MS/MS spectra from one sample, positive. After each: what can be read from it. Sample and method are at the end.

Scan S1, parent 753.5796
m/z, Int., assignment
104.1116, 2, 
124.9996, 3, 
146.9808, 15, 
184.0235, 2, 
184.0728, 100, 
203.1738, 3, 
266.2838, 3, 
364.2553, 5, 
389.3048, 13, 
390.3132, 7, 
549.4922, 2, 
570.5150, 22, 
571.4807, 7, 
571.5230, 7, 
694.5057, 13, C38H74NNaO6P+ loss of C3H9N
695.4113, 2, 
695.5156, 8, 
753.5765, 6, C41H83N2NaO6P+ (precursor)
What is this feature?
Ion formula probably C41H83N2NaO6P+. This scan alone may not settle the call. Confidence 0.73. RT = 8.7 min

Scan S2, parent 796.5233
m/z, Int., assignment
120.9670, 7, C2H2O4P+
146.9851, 6, C4H4O4P+
164.0084, 10, 
167.9879, 10, 
184.0715, 100, 
185.0754, 8, 
200.9487, 6, 
216.9222, 8, 
226.9535, 6, 
267.2722, 7, 
341.2951, 5, 
469.3664, 6, 
651.5118, 6, 
653.5516, 17, 
654.5590, 14, 
755.4964, 6, 
780.5657, 6, 
796.5242, 30, C45H76NNaO7P+ (precursor)
What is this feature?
Ion formula probably C45H76NNaO7P+. This ion alone may not settle the call. Confidence 0.58. RT = 8.8 min

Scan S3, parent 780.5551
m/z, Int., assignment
146.9816, 30, C2H5NaO4P+
184.0727, 100, 
185.0738, 4, 
389.3018, 2, 
575.4589, 3, 
575.5045, 7, C37H67O4+
576.5002, 2, 
597.4836, 16, 
598.4941, 6, 
721.4807, 9, C39H71NaO8P+ loss of C3H9N
722.4930, 3, 
780.5571, 8, 
Best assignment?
Ion formula probably C42H80NNaO8P+. Class: Glycerophospholipids. Confidence 0.62. RT = 8.9 min

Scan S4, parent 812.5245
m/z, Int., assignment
146.9789, 3, 
167.9789, 14, 
184.0742, 100, 
185.0775, 8, 
185.9929, 6, C6H5NO4P+
200.9539, 8, 
226.9504, 3, 
270.9698, 3, 
336.9217, 3, 
349.2042, 5, 
443.2401, 4, 
463.2208, 4, C25H36O6P+
508.2831, 4, 
528.2169, 4, 
528.2510, 6, 
529.2452, 4, 
808.5723, 3, 
812.5280, 32, C47H75NO8P+ (precursor)
Annotation?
Ion formula probably C47H75NO8P+. Class: Glycerophospholipids. Confidence 0.80. RT = 8.9 min

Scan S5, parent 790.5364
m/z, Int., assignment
120.9659, 29, 
146.9844, 14, C4H4O4P+
164.0075, 100, C2H8NNaO4P+
167.9761, 11, 
184.0724, 88, 
216.9215, 11, 
226.9495, 22, 
341.2995, 21, 
463.2172, 17, C23H37NaO6P+
627.5286, 16, 
649.5134, 88, C41H70NaO4+ loss of C2H8NO4P
650.5147, 35, 
651.5285, 12, 
653.5536, 12, 
747.4930, 29, C41H73NaO8P+ loss of C2H5N
748.4770, 12, 
788.5225, 54, 
790.5271, 38, 
What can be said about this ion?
Ion formula probably C43H78NNaO8P+. Class: Glycerophospholipids. Confidence 0.76. RT = 9.0 min

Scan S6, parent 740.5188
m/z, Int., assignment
120.9645, 18, 
164.0085, 62, 
200.9537, 22, C4H3NaO6P+
216.9125, 11, 
226.9470, 18, 
263.2174, 8, 
263.2440, 9, 
265.2561, 18, 
270.9764, 13, 
433.2288, 9, 
442.2284, 11, C20H38NNaO6P+
577.5225, 26, C37H69O4+ loss of C2H7NNaO4P
578.5324, 13, 
599.4969, 33, C37H68NaO4+ loss of C2H8NO4P
603.5356, 100, C37H72NaO4+ loss of C2H4NO4P
697.3995, 9, 
697.4794, 11, C37H71NaO8P+ loss of C2H5N
698.4999, 8, C37H74NNaO7P+ loss of C2H2O
What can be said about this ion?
A weak lead: PE 34:1, C39H76NO8P, [M+Na]+. Confidence 0.57. RT = 9.1 min

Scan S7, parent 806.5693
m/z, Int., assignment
146.9808, 100, 
164.9925, 14, C4H6O5P+
184.0728, 97, C5H15NO4P+
185.0780, 13, 
200.9541, 17, 
208.0037, 13, 
216.9199, 16, 
218.8951, 13, 
226.9490, 24, 
621.4868, 25, 
622.4879, 26, C37H69NO4P+ loss of C9H12O4
623.4924, 50, 
624.5040, 18, C37H71NO4P+ loss of C9H10O4
745.4818, 13, 
747.4929, 20, C43H72O8P+ loss of C3H9N
804.5054, 15, 
804.5525, 15, 
806.5637, 33, C46H81NO8P+ (precursor)
Annotation?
Ion formula probably C46H81NO8P+. Class: Glycerophospholipids. Confidence 0.76. RT = 9.2 min

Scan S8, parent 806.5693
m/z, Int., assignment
146.9797, 100, 
158.9650, 12, 
184.0725, 96, C5H15NO4P+
226.9436, 15, 
313.2788, 8, 
601.5180, 14, C39H69O4+
621.4880, 31, 
622.4866, 16, 
623.4234, 11, 
623.4956, 40, 
624.4307, 10, C35H63NO6P+ loss of C11H18O2
624.5095, 13, 
747.4604, 17, 
747.4948, 21, C43H72O8P+ loss of C3H9N
748.5081, 9, 
804.4920, 8, 
804.5516, 15, 
806.5605, 22, C46H81NO8P+ (precursor)
Best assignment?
Ion formula probably C46H81NO8P+. Class: Glycerophospholipids. This scan alone may not settle the call. Confidence 0.74. RT = 9.2 min

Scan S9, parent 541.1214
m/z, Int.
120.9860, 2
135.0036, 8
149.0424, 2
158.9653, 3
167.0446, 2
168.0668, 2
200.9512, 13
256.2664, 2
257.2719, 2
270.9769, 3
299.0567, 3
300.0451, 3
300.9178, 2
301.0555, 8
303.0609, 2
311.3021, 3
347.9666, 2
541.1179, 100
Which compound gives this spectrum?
Likely siloxane background ion. This scan alone may not settle the call. Confidence 0.92. RT = 9.3 min

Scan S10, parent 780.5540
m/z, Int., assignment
109.1003, 6, C8H13+
146.9795, 58, 
184.0725, 100, 
185.0730, 8, 
200.9494, 10, 
216.9227, 6, 
226.9532, 19, 
270.9818, 7, 
575.4835, 8, 
575.5166, 12, 
576.5110, 6, 
597.4464, 10, 
597.4960, 26, 
598.4846, 8, 
599.4908, 5, 
721.4791, 18, C39H71NaO8P+ loss of C3H9N
722.4748, 11, C38H70NNaO8P+ loss of C4H10
780.5568, 17, C42H80NNaO8P+ (precursor)
What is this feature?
Ion formula probably C42H80NNaO8P+. Class: Glycerophospholipids. This ion alone may not settle the call. Confidence 0.88. RT = 9.5 min

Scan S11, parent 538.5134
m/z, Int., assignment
109.0859, 4, 
158.9445, 4, 
167.0544, 6, 
200.9539, 27, 
226.9468, 5, 
252.2666, 18, C17H34N+
253.2602, 4, 
253.2753, 5, 
264.2021, 8, 
264.2658, 100, C18H34N+
265.2712, 22, 
282.2752, 16, C18H36NO+
283.2708, 5, 
299.0455, 14, 
300.0482, 4, 
301.0500, 4, 
344.9713, 5, 
359.0198, 5, 
Identity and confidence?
A weak lead: Cer 34:1;O2, C34H67NO3, [M+H]+. This scan alone may not settle the call. Confidence 0.53. RT = 9.5 min

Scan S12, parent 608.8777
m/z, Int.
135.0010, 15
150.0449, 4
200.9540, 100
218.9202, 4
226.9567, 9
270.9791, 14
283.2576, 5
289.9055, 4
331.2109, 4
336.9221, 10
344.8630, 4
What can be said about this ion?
Likely inorganic or metal-containing ion. Confidence 0.80. RT = 9.5 min

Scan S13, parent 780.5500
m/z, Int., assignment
146.9802, 38, 
184.0743, 100, 
185.0707, 6, 
200.9531, 15, 
216.9221, 13, 
226.9505, 8, 
243.9401, 7, 
244.9753, 5, 
270.9838, 6, 
410.8571, 5, 
465.2326, 7, 
575.5023, 11, C37H67O4+
576.5143, 6, 
597.4148, 8, 
597.4865, 18, 
598.5104, 6, 
721.4736, 14, C41H70O8P+ loss of C3H9N
780.5538, 5, C44H79NO8P+ (precursor)
What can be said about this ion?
Ion C44H79NO8P+, likely [M+H]+ of C44H78NO8P; structure open. Class: Glycerophospholipids. Confidence 0.83. RT = 9.5 min

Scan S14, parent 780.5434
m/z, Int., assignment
124.9973, 7, 
146.9821, 41, C4H4O4P+
164.0057, 6, 
184.0733, 100, 
200.9513, 18, 
216.9225, 9, 
226.9536, 15, 
270.9940, 7, 
336.9275, 8, 
575.5245, 7, 
576.4265, 6, 
576.4891, 9, 
597.4280, 8, 
597.4812, 17, 
598.4919, 15, 
721.4354, 8, 
721.4899, 12, 
722.4924, 6, 
What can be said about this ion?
Ion C44H79NO8P+, likely [M+H]+ of C44H78NO8P; structure open. Class: Glycerophospholipids. This scan alone may not settle the call. Confidence 0.75. RT = 9.6 min

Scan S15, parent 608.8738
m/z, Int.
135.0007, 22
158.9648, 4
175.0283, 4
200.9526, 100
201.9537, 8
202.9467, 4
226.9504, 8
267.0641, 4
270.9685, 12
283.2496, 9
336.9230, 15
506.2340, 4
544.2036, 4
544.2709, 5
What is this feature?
Likely inorganic or metal-containing ion. Confidence 0.80. RT = 9.6 min

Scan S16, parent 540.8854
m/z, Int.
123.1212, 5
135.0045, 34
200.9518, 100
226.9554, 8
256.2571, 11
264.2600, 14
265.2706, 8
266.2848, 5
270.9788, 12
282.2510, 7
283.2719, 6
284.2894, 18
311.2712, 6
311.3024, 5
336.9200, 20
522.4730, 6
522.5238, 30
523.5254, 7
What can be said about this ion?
Likely inorganic or metal-containing ion. This scan alone may not settle the call. Confidence 0.75. RT = 9.6 min

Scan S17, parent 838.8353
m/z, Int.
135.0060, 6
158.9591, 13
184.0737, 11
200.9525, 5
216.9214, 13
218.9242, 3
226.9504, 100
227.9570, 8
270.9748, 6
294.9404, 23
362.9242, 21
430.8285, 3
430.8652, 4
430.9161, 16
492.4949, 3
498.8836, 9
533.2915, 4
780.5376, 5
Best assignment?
Likely salt cluster ion: C9H8O17F12P2Na7+. Confidence 0.76. RT = 9.6 min

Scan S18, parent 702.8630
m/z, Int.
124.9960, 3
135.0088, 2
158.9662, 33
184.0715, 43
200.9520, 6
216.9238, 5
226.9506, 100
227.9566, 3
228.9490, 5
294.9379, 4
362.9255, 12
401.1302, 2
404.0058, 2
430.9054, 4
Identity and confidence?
Likely salt cluster ion: C10O10F15Na6+. Confidence 0.64. RT = 9.7 min

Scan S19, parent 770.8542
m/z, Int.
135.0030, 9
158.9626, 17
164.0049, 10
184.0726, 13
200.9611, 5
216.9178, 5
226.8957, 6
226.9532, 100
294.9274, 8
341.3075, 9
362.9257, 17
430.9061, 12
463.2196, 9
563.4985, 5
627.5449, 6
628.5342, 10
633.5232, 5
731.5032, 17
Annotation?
Likely salt cluster ion: C11H7O18F6Na10+. This scan alone may not settle the call. Confidence 0.87. RT = 9.7 min

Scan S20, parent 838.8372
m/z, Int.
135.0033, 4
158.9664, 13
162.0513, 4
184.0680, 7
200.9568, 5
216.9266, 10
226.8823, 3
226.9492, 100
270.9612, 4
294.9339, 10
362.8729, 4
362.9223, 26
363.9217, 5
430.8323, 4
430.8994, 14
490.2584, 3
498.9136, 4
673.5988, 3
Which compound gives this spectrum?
Likely salt cluster ion: C12H8O20F6Na11+. This scan alone may not settle the call. Confidence 0.88. RT = 9.7 min

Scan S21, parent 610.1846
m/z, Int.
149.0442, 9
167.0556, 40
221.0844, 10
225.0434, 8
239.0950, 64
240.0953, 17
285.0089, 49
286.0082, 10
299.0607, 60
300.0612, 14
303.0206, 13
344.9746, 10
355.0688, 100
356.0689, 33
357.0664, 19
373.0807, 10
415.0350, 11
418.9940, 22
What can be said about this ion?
Likely siloxane background ion. Confidence 0.95. RT = 9.8 min

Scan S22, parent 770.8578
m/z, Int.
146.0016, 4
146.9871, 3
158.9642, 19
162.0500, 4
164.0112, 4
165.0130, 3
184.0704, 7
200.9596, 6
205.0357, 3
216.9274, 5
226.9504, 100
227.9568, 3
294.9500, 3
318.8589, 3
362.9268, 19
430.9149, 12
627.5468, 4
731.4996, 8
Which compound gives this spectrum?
Likely salt cluster ion: C11H7O18F6Na10+. Confidence 0.90. RT = 9.8 min

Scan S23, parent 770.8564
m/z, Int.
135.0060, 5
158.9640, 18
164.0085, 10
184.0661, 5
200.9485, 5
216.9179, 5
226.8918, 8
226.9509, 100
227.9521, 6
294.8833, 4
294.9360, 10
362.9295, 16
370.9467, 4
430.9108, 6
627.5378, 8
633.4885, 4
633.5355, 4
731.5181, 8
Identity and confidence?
Likely salt cluster ion: C11H7O18F6Na10+. Confidence 0.90. RT = 9.9 min

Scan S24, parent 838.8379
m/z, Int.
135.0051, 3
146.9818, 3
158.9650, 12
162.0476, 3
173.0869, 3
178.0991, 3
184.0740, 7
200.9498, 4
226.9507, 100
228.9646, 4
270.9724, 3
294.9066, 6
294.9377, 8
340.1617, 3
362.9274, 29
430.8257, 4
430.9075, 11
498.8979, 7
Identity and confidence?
Likely salt cluster ion: C12H8O20F6Na11+. Confidence 0.89. RT = 9.9 min

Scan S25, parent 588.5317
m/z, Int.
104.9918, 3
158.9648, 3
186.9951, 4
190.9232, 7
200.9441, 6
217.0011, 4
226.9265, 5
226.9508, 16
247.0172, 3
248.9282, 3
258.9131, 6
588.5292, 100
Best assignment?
Composition C36H71NNaO3+; not identified further. This ion alone may not settle the call. RT = 9.9 min

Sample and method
Source given for the study: animalia
MS platform: maXis
Preparation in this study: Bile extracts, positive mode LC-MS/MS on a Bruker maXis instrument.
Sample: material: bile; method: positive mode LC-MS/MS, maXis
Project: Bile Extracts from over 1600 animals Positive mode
Tags: Bile Acids, Animals, Bile Salts
